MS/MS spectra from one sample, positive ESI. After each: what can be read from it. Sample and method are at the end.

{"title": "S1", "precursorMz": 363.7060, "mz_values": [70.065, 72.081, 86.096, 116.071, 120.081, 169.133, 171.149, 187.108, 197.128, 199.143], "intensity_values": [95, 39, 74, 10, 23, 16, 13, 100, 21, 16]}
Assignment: Fragments with one fitting formula: 120.081 C8H10N+, 116.071 C5H10NO2+, 86.096 C5H12N+, 72.081 C4H10N+, 70.065 C4H8N+. Eluted at 315 s.

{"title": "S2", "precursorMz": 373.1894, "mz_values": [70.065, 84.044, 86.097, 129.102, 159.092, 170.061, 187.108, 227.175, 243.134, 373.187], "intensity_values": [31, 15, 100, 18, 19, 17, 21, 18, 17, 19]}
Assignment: Fragments with one fitting formula: 86.097 C5H12N+, 84.044 C4H6NO+, 70.065 C4H8N+. Formula candidates: C19H25N4O4+ (95% of fragment height); C16H29N4O4S+ (96% of fragment height). Eluted at 297 s.

{"title": "S3", "precursorMz": 447.2265, "mz_values": [72.081, 86.096, 141.102, 159.091, 185.165, 233.150, 261.144, 272.176, 300.172, 447.225], "intensity_values": [22, 100, 20, 42, 17, 22, 16, 16, 27, 13], "label": ["C4H10N+", "C5H12N+", "C7H13N2O+", "C10H11N2+", "C10H21N2O+", "C10H21N2O4+", "C11H21N2O5+", "C16H22N3O+", "", "precursor"]}
Assignment: Ion formula probably C22H31N4O6+. This spectrum alone may not be enough to confirm it. (p = 0.60). Eluted at 298 s.

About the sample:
Organism or sample type: Vibrio coralliilyticus
Instrument: impact II
Material: bacterial culture from coral isolate
Extract: fresh (wet) material
Keywords: microbeMAAST, Burkholderia, Virbrio
Accession: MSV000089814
